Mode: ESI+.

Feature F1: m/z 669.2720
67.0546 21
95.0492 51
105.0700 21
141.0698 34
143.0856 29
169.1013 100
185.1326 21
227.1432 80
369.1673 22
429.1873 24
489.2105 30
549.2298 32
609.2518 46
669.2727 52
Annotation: C30H46NaO15+; most likely C30H46O15 as [M+Na]+. No structure assigned. Another ion of the same compound would help confirm this. Confidence 0.86. Retention time: 256 s.
Peak formulas, by exact mass: 669.2727 C30H46NaO15+ (precursor); 609.2518 C28H42NaO13+ (C2H4O2 lost); 549.2298 C26H38NaO11+ (C4H8O4 lost); 489.2105 C24H34NaO9+ (C6H12O6 lost); 429.1873 C22H30NaO7+; 369.1673 C20H26NaO5+; 227.1432 C16H19O+; 185.1326 C14H17+; 169.1013 C13H13+; 143.0856 C11H11+; 141.0698 C11H9+; 105.0700 C8H9+; 95.0492 C6H7O+; 67.0546 C5H7+

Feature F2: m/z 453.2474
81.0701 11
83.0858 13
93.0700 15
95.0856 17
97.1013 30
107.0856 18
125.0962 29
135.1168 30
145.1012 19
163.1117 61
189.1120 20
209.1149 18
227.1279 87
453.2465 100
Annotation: Tentative composition C24H37O8+. Another ion of the same compound would help confirm this. Confidence 0.53. Retention time: 257 s.
Peak formulas, by exact mass: 453.2465 C24H37O8+ (precursor); 227.1279 C12H19O4+; 189.1120 C9H17O4+; 163.1117 C11H15O+; 145.1012 C11H13+; 135.1168 C10H15+; 125.0962 C8H13O+; 107.0856 C8H11+; 97.1013 C7H13+; 95.0856 C7H11+; 93.0700 C7H9+; 83.0858 C6H11+; 81.0701 C6H9+

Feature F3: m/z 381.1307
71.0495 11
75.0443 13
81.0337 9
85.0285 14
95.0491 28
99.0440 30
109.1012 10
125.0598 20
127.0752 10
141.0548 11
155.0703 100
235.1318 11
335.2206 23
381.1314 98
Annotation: Tentative composition C20H22NaO6+. A better scan would help confirm this. Confidence 0.79. Retention time: 258 s.
Peak formulas, by exact mass: 381.1314 C20H22NaO6+ (precursor); 155.0703 C8H11O3+; 141.0548 C7H9O3+; 127.0752 C7H11O2+; 125.0598 C7H9O2+; 109.1012 C8H13+; 99.0440 C5H7O2+; 95.0491 C6H7O+; 85.0285 C4H5O2+; 81.0337 C5H5O+; 75.0443 C3H7O2+; 71.0495 C4H7O+

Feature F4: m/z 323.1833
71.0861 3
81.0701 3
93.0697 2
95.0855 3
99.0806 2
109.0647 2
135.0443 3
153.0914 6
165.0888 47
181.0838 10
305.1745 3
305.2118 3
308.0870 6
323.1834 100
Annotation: Small ions: 153.0914 C9H13O2+, 109.0647 C7H9O+, 95.0855 C7H11+, 81.0701 C6H9+, 71.0861 C5H11+. Tentative formulas, best first: C16H28NaO5+, score 0.16. Retention time: 259 s.

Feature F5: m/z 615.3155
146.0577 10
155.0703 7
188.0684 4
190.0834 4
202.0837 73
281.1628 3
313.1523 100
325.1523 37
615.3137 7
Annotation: [M+Na]+ of C33H44N4O6, probably Urobilinogen, CCC1=C(C)C(Cc2[nH]c(Cc3[nH]c(CC4NC(=O)C(C)=C4CC)c(C)c3CCC(=O)O)c(CCC(=O)O)c2C)NC1=O. Confidence 0.74. Retention time: 260 s.
Ranked candidates for C33H44N4O6 [M+Na]+: Urobilinogen, CCC1=C(C)C(Cc2[nH]c(Cc3[nH]c(CC4NC(=O)C(C)=C4CC)c(C)c3CCC(=O)O)c(CCC(=O)O)c2C)NC1=O: 74%; CCC1=C(C)C(Cc2[nH]c(Cc3[nH]c(CC4NC(=O)C(CC)=C4C)c(C)c3CCC(=O)O)c(CCC(=O)O)c2C)NC1=O: 8%; something else: 18%
Peak formulas, by exact mass: 615.3137 C33H44N4NaO6+ (precursor); 325.1523 C17H22N2NaO3+; 313.1523 C16H22N2NaO3+; 202.0837 C10H13NNaO2+; 190.0834 C9H13NNaO2+; 155.0703 C8H11O3+; 146.0577 C7H9NNaO+

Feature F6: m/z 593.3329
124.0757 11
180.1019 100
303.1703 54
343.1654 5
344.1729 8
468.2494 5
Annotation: [M+H]+ of C33H44N4O6, probably Urobilinogen, CCC1=C(C)C(Cc2[nH]c(Cc3[nH]c(CC4NC(=O)C(C)=C4CC)c(C)c3CCC(=O)O)c(CCC(=O)O)c2C)NC1=O. Class: Tetrapyrroles and derivatives. Confidence 0.70. Retention time: 260 s.
Ranked candidates for C33H44N4O6 [M+H]+: Urobilinogen, CCC1=C(C)C(Cc2[nH]c(Cc3[nH]c(CC4NC(=O)C(C)=C4CC)c(C)c3CCC(=O)O)c(CCC(=O)O)c2C)NC1=O: 70%; CCC1=C(C)C(Cc2[nH]c(Cc3[nH]c(CC4NC(=O)C(CC)=C4C)c(C)c3CCC(=O)O)c(CCC(=O)O)c2C)NC1=O: 6%; something else: 24%
Peak formulas, by exact mass: 468.2494 C26H34N3O5+ (C7H11NO lost); 343.1654 C19H23N2O4+; 303.1703 C17H23N2O3+; 180.1019 C10H14NO2+; 124.0757 C7H10NO+

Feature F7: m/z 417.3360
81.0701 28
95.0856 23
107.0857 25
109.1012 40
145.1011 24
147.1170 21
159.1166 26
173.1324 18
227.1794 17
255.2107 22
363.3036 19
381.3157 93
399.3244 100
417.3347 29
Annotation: C27H45O3+; most likely C27H48O5 as [M+H-2H2O]+. No structure assigned. Class: Steroids and steroid derivatives. Confidence 0.88. Retention time: 262 s.
Ranked candidates for C27H48O5 [M+H-2H2O]+: CC(CO)CC(O)CC(C)C1CCC2C3C(O)CC4CC(O)CCC4(C)C3CC(O)C12C: 6%; Latimerol, CC(CCCC(CO)CO)C1CCC2C3C(O)CC4CC(O)CCC4(C)C3CC(O)C12C: 5%; 5beta-Bufol, CC(CCCC(C)(O)CO)C1CCC2C3C(O)CC4CC(O)CCC4(C)C3CC(O)C12C: 4%; something else: 85%
Peak formulas, by exact mass: 417.3347 C27H45O3+ (precursor); 381.3157 C27H41O+ (2 H2O lost); 363.3036 C27H39+ (3 H2O lost); 255.2107 C19H27+ (C8H18O3 lost); 227.1794 C17H23+ (C10H22O3 lost); 173.1324 C13H17+; 159.1166 C12H15+; 147.1170 C11H15+; 145.1011 C11H13+; 109.1012 C8H13+; 107.0857 C8H11+; 95.0856 C7H11+; 81.0701 C6H9+

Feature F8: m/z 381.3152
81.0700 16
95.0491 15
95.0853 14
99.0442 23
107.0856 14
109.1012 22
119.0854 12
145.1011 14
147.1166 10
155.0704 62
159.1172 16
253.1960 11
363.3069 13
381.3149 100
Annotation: Tentative composition C27H41O+. Possibly formed in the source. Confidence 0.82. Retention time: 262 s.
Peak formulas, by exact mass: 381.3149 C27H41O+ (precursor); 253.1960 C19H25+ (C8H16O lost); 159.1172 C12H15+; 147.1166 C11H15+; 145.1011 C11H13+; 119.0854 C9H11+; 109.1012 C8H13+; 107.0856 C8H11+; 95.0853 C7H11+; 95.0491 C6H7O+; 81.0700 C6H9+

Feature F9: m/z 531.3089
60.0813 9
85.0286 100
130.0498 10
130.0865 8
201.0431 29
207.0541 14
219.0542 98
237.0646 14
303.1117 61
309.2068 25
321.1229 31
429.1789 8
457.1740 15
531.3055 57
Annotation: Small ions: 130.0865 C6H12NO2+, 130.0498 C5H8NO3+, 85.0286 C4H5O2+. Often a marker: 85.0286 (the acylcarnitine marker); isomers are possible. Retention time: 263 s.

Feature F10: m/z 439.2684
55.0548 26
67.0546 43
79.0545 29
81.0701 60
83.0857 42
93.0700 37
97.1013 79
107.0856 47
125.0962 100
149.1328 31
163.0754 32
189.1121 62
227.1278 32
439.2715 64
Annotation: Tentative composition C24H39O7+. Confidence 0.74. Retention time: 263 s.
Peak formulas, by exact mass: 439.2715 C24H39O7+ (precursor); 227.1278 C12H19O4+; 189.1121 C9H17O4+; 163.0754 C10H11O2+; 149.1328 C11H17+; 125.0962 C8H13O+; 107.0856 C8H11+; 97.1013 C7H13+; 93.0700 C7H9+; 83.0857 C6H11+; 81.0701 C6H9+; 79.0545 C6H7+; 67.0546 C5H7+; 55.0548 C4H7+

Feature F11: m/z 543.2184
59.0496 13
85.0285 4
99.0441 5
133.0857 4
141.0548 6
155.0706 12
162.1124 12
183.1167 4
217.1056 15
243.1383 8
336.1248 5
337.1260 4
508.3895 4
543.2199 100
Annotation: Tentative composition C27H36NaO10+. Another ion of the same compound would help confirm this. Confidence 0.55. Retention time: 263 s.
Peak formulas, by exact mass: 543.2199 C27H36NaO10+ (precursor); 337.1260 C15H22NaO7+; 243.1383 C16H19O2+; 217.1056 C8H18NaO5+; 183.1167 C14H15+; 155.0706 C8H11O3+; 141.0548 C7H9O3+; 133.0857 C6H13O3+; 99.0441 C5H7O2+; 85.0285 C4H5O2+; 59.0496 C3H7O+

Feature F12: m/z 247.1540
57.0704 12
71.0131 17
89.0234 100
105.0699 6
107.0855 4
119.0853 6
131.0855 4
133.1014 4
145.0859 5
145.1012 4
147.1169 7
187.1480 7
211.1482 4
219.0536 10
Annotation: Tentatively dibutyl (s)-malate, CCCCOC(=O)CC(O)C(=O)OCCCC (C12H22O5, [M+H]+). Confidence 0.55. Retention time: 264 s.
Ranked candidates for C12H22O5 [M+H]+: dibutyl (s)-malate, CCCCOC(=O)CC(O)C(=O)OCCCC: 55%; something else: 45%
Peak formulas, by exact mass: 147.1169 C11H15+ (CH8O5 lost); 145.0859 C7H13O3+ (C5H10O2 lost); 133.1014 C10H13+ (C2H10O5 lost); 131.0855 C10H11+ (C2H12O5 lost); 119.0853 C9H11+ (C3H12O5 lost); 107.0855 C8H11+ (C4H12O5 lost); 105.0699 C8H9+ (C4H14O5 lost); 89.0234 C3H5O3+ (C9H18O2 lost); 71.0131 C3H3O2+ (C9H20O3 lost); 57.0704 C4H9+ (C8H14O5 lost)

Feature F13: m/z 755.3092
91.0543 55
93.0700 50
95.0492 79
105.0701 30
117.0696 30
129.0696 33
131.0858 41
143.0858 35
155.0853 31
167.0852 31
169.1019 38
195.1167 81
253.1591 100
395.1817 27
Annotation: Tentative composition C34H52NaO17+. Another ion of the same compound would help confirm this. Confidence 0.73. Retention time: 265 s.
Peak formulas, by exact mass: 253.1591 C18H21O+; 195.1167 C15H15+; 169.1019 C13H13+; 167.0852 C13H11+; 155.0853 C12H11+; 143.0858 C11H11+; 131.0858 C10H11+; 129.0696 C10H9+; 117.0696 C9H9+; 105.0701 C8H9+; 95.0492 C6H7O+; 93.0700 C7H9+; 91.0543 C7H7+

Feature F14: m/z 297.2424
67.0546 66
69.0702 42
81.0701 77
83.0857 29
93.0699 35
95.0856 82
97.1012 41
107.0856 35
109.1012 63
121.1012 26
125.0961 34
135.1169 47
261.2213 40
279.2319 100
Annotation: Tentatively the lipid FA 18:1;O2 (C18H34O4, [M+H-H2O]+). Confidence 0.55. Retention time: 266 s.
Peak formulas, by exact mass: 279.2319 C18H31O2+ (H2O lost); 261.2213 C18H29O+ (2 H2O lost); 135.1169 C10H15+ (C8H18O3 lost); 125.0961 C8H13O+ (C10H20O2 lost); 121.1012 C9H13+ (C9H20O3 lost); 109.1012 C8H13+ (C10H20O3 lost); 107.0856 C8H11+ (C10H22O3 lost); 97.1012 C7H13+; 95.0856 C7H11+; 93.0699 C7H9+; 83.0857 C6H11+; 81.0701 C6H9+; 69.0702 C5H9+; 67.0546 C5H7+

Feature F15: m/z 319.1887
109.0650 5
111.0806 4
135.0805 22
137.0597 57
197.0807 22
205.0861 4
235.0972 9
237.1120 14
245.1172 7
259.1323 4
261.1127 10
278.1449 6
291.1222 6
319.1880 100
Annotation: Tentative composition C17H28NaO4+. Another ion of the same compound would help confirm this. Confidence 0.63. Retention time: 266 s.
Peak formulas, by exact mass: 319.1880 C17H28NaO4+ (precursor); 197.0807 C10H13O4+ (C7H15Na lost); 137.0597 C8H9O2+ (C9H19NaO2 lost); 135.0805 C9H11O+ (C8H17NaO3 lost); 111.0806 C7H11O+; 109.0650 C7H9O+

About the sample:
Source: Homo sapiens
MS platform: Q Exactive
Run details: time: day 21; clinical group: Staphylococcus aureus device infection; extract: ethanol-water (9:1); material: feces swab; method: C18 reverse phase, positive ESI, Q Exactive; treatment: bacteriophage therapy with antibiotics
Title: Bacteriophage
Tags: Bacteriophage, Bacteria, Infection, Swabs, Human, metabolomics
